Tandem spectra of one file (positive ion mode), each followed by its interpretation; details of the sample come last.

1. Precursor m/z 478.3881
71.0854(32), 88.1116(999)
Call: Best ion formula, uncertain: C29H52NO4+. Retention time: 18.7 min. Collision energy 30.

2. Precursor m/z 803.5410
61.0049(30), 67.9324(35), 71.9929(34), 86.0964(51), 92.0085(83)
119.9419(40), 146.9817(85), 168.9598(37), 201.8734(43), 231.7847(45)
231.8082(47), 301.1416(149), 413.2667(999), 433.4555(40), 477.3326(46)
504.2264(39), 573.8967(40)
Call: Peaks explained: 477.3326 C30H46NaO3+, 413.2667 C26H37O4+. Best ion formula, uncertain: C48H76NaO8+. Retention time: 18.7 min. Collision energy 30.

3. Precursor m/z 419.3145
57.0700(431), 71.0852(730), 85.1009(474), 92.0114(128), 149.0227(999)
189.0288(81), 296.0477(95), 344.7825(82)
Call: Peaks explained: 149.0227 C8H5O3+, 71.0852 C5H11+. Likely formula C26H42O4 ([M+H]+, ion C26H43O4+). Retention time: 18.7 min. Collision energy 30.
Chance of each structure for C26H42O4 [M+H]+: 0.30 Diisononyl phthalate, CC(C)CCCCCCOC(=O)c1ccccc1C(=O)OCCCCCCC(C)C | 0.05 Bis(3,5,5-trimethylhexyl) phthalate, CC(CCOC(=O)c1ccccc1C(=O)OCCC(C)CC(C)(C)C)CC(C)(C)C | 0.03 bis(2,4-dimethylheptyl) benzene-1,2-dicarboxylate, CCCC(C)CC(C)COC(=O)c1ccccc1C(=O)OCC(C)CC(C)CCC | 0.62 none of these

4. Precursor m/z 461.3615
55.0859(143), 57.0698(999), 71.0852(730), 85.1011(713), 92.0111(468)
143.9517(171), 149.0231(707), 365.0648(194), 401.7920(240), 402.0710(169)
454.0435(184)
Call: Fragment formulas: 85.1011 C6H13+, 71.0852 C5H11+, 57.0698 C4H9+. Tentatively CC(C)CCCCCCCCOC(=O)c1ccccc1C(=O)OCCCCCCCC(C)C or a related isomer (C29H48O4, [M+H]+). Likely class: Benzene and substituted derivatives. Retention time: 18.8 min. Collision energy 30.
Chance of each structure for C29H48O4 [M+H]+: 0.15 CC(C)CCCCCCCCOC(=O)c1ccccc1C(=O)OCCCCCCCC(C)C | 0.08 1-O-decyl 2-O-undecyl benzene-1,2-dicarboxylate, CCCCCCCCCCCOC(=O)c1ccccc1C(=O)OCCCCCCCCCC | 0.05 CC(C)CCCCCCCCCCOC(=O)c1ccccc1C(=O)OCCCCCC(C)C | 0.04 1-O-decyl 2-O-(9-methyldecyl) benzene-1,2-dicarboxylate, CCCCCCCCCCOC(=O)c1ccccc1C(=O)OCCCCCCCCC(C)C | 0.03 2-O-(8-methylnonyl) 1-O-undecyl benzene-1,2-dicarboxylate, CCCCCCCCCCCOC(=O)c1ccccc1C(=O)OCCCCCCCC(C)C | 0.65 none of these

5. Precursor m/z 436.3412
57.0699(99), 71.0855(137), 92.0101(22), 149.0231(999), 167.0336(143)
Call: Likely formula C26H42O4 ([M+NH4]+, ion C26H46NO4+). Retention time: 18.8 min. Collision energy 30.
Chance of each structure for C26H42O4 [M+NH4]+: 0.11 Dinonyl phthalate, CCCCCCCCCOC(=O)c1ccccc1C(=O)OCCCCCCCCC | 0.05 Octyl decyl phthalate, CCCCCCCCCCOC(=O)c1ccccc1C(=O)OCCCCCCCC | 0.04 1-O-heptyl 2-O-undecyl benzene-1,2-dicarboxylate, CCCCCCCCCCCOC(=O)c1ccccc1C(=O)OCCCCCCC | 0.03 bis(2-ethylheptyl) benzene-1,2-dicarboxylate, CCCCCC(CC)COC(=O)c1ccccc1C(=O)OCC(CC)CCCCC | 0.77 none of these

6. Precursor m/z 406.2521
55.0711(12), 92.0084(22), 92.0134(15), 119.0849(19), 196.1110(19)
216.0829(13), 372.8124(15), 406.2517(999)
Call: Best ion formula, uncertain: C30H32N+. This scan alone may not settle the call. Retention time: 18.8 min. Collision energy 30.

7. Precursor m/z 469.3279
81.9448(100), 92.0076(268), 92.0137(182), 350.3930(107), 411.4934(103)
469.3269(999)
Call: Best ion formula, uncertain: C28H46NaO4+. This ion alone may not settle the call. Retention time: 18.8 min. Collision energy 30.

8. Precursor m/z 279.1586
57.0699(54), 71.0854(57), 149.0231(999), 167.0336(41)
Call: Tentatively MEHP, CCCCC(CC)COC(=O)c1ccccc1C(=O)O (C16H22O4, [M+H]+). Retention time: 18.8 min. Collision energy 30.
Chance of each structure for C16H22O4 [M+H]+: 0.67 MEHP, CCCCC(CC)COC(=O)c1ccccc1C(=O)O | 0.04 Octyl hydrogen phthalate, CCCCCCCCOC(=O)c1ccccc1C(=O)O | 0.29 none of these

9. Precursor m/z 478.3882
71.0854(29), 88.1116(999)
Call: Best ion formula, uncertain: C29H52NO4+. Retention time: 18.8 min. Collision energy 30.

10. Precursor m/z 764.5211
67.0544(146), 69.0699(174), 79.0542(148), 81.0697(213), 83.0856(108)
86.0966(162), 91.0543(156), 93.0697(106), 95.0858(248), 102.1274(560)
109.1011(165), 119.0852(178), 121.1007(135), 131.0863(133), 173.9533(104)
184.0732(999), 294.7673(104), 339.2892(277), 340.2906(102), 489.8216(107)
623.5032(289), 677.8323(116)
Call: Mass differences fit C2H8NO4P to 623.5032. The ion is C43H75NO8P+. This scan alone may not settle the call. Retention time: 18.9 min. Collision energy 30.

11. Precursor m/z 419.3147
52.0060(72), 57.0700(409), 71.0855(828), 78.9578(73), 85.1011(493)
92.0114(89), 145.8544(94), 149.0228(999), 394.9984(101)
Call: Likely formula C26H42O4 ([M+H]+, ion C26H43O4+). Likely class: Benzene and substituted derivatives. Retention time: 18.9 min. Collision energy 30.
Chance of each structure for C26H42O4 [M+H]+: 0.30 Diisononyl phthalate, CC(C)CCCCCCOC(=O)c1ccccc1C(=O)OCCCCCCC(C)C | 0.05 Bis(3,5,5-trimethylhexyl) phthalate, CC(CCOC(=O)c1ccccc1C(=O)OCCC(C)CC(C)(C)C)CC(C)(C)C | 0.03 bis(2,4-dimethylheptyl) benzene-1,2-dicarboxylate, CCCC(C)CC(C)COC(=O)c1ccccc1C(=O)OCC(C)CC(C)CCC | 0.62 none of these

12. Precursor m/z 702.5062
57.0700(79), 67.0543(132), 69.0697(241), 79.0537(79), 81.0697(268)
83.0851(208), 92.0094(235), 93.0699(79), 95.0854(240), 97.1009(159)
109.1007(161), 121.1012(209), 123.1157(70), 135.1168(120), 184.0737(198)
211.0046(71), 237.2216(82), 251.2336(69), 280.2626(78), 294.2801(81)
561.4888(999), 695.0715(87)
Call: The ion is C38H73NO8P+. Retention time: 19.0 min. Collision energy 30.

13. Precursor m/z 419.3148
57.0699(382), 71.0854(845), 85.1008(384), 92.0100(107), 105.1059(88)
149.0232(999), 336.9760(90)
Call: Assigned ions: 149.0232 C8H5O3+, 85.1008 C6H13+, 71.0854 C5H11+. Likely formula C26H42O4 ([M+H]+, ion C26H43O4+). Retention time: 19.0 min. Collision energy 30.
Chance of each structure for C26H42O4 [M+H]+: 0.30 Diisononyl phthalate, CC(C)CCCCCCOC(=O)c1ccccc1C(=O)OCCCCCCC(C)C | 0.05 Bis(3,5,5-trimethylhexyl) phthalate, CC(CCOC(=O)c1ccccc1C(=O)OCCC(C)CC(C)(C)C)CC(C)(C)C | 0.03 bis(2,4-dimethylheptyl) benzene-1,2-dicarboxylate, CCCC(C)CC(C)COC(=O)c1ccccc1C(=O)OCC(C)CC(C)CCC | 0.62 none of these

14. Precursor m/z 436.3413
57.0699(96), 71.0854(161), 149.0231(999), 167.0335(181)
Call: Likely formula C26H42O4 ([M+NH4]+, ion C26H46NO4+). Likely class: Benzene and substituted derivatives. Retention time: 19.0 min. Collision energy 30.
Chance of each structure for C26H42O4 [M+NH4]+: 0.11 Dinonyl phthalate, CCCCCCCCCOC(=O)c1ccccc1C(=O)OCCCCCCCCC | 0.05 Octyl decyl phthalate, CCCCCCCCCCOC(=O)c1ccccc1C(=O)OCCCCCCCC | 0.04 1-O-heptyl 2-O-undecyl benzene-1,2-dicarboxylate, CCCCCCCCCCCOC(=O)c1ccccc1C(=O)OCCCCCCC | 0.03 bis(2-ethylheptyl) benzene-1,2-dicarboxylate, CCCCCC(CC)COC(=O)c1ccccc1C(=O)OCC(CC)CCCCC | 0.77 none of these

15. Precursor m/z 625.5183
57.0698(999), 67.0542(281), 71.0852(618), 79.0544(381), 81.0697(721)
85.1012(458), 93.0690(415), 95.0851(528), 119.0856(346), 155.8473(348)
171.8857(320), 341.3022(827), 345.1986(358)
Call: Assigned ions: 95.0851 C7H11+, 93.0690 C7H9+, 85.1012 C6H13+, 81.0697 C6H9+, 71.0852 C5H11+, 57.0698 C4H9+. Best ion formula, uncertain: C41H69O4+. Retention time: 19.0 min. Collision energy 30.

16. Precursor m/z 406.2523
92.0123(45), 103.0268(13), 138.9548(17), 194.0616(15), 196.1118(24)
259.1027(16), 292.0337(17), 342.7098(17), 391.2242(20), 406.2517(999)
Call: Best ion formula, uncertain: C30H32N+. This scan alone may not settle the call. Retention time: 19.0 min. Collision energy 30.

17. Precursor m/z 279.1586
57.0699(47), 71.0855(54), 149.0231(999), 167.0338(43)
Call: Tentatively MEHP, CCCCC(CC)COC(=O)c1ccccc1C(=O)O (C16H22O4, [M+H]+). Retention time: 19.0 min. Collision energy 30.
Chance of each structure for C16H22O4 [M+H]+: 0.67 MEHP, CCCCC(CC)COC(=O)c1ccccc1C(=O)O | 0.04 Octyl hydrogen phthalate, CCCCCCCCOC(=O)c1ccccc1C(=O)O | 0.29 none of these

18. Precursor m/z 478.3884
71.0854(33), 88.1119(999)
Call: Best ion formula, uncertain: C29H52NO4+. Retention time: 19.0 min. Collision energy 30.

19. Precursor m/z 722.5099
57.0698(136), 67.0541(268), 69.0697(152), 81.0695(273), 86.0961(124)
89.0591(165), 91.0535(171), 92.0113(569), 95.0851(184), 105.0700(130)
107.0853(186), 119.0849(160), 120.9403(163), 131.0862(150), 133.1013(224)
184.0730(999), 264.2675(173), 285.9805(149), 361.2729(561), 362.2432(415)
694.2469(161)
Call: Best ion formula, uncertain: C41H73NO7P+. Retention time: 19.1 min. Collision energy 30.

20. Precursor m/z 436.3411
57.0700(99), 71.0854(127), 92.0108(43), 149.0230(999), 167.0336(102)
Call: Fragment formulas: 167.0336 C8H7O4+, 149.0230 C8H5O3+, 71.0854 C5H11+. Likely formula C26H42O4 ([M+NH4]+, ion C26H46NO4+). Retention time: 19.1 min. Collision energy 30.
Chance of each structure for C26H42O4 [M+NH4]+: 0.11 Dinonyl phthalate, CCCCCCCCCOC(=O)c1ccccc1C(=O)OCCCCCCCCC | 0.05 Octyl decyl phthalate, CCCCCCCCCCOC(=O)c1ccccc1C(=O)OCCCCCCCC | 0.04 1-O-heptyl 2-O-undecyl benzene-1,2-dicarboxylate, CCCCCCCCCCCOC(=O)c1ccccc1C(=O)OCCCCCCC | 0.03 bis(2-ethylheptyl) benzene-1,2-dicarboxylate, CCCCCC(CC)COC(=O)c1ccccc1C(=O)OCC(CC)CCCCC | 0.77 none of these

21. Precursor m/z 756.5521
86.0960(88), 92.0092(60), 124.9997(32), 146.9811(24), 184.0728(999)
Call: Likely formula C42H78NO8P ([M+H]+, ion C42H79NO8P+). Retention time: 19.1 min. Collision energy 30.

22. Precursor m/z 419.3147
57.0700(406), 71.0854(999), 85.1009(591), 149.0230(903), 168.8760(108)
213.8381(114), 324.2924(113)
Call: Likely formula C26H42O4 ([M+H]+, ion C26H43O4+). Retention time: 19.1 min. Collision energy 30.
Chance of each structure for C26H42O4 [M+H]+: 0.30 Diisononyl phthalate, CC(C)CCCCCCOC(=O)c1ccccc1C(=O)OCCCCCCC(C)C | 0.05 Bis(3,5,5-trimethylhexyl) phthalate, CC(CCOC(=O)c1ccccc1C(=O)OCCC(C)CC(C)(C)C)CC(C)(C)C | 0.03 bis(2,4-dimethylheptyl) benzene-1,2-dicarboxylate, CCCC(C)CC(C)COC(=O)c1ccccc1C(=O)OCC(C)CC(C)CCC | 0.62 none of these

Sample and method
Organism or sample type: Mus musculus
MS platform: Thermo Q Exactive Orbitrap
Material: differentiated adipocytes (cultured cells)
Genotype: wild type
Dose: 100 uM
Strain: 3T3-L1
Treatment: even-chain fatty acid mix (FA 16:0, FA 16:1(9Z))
Time: 96 h
Data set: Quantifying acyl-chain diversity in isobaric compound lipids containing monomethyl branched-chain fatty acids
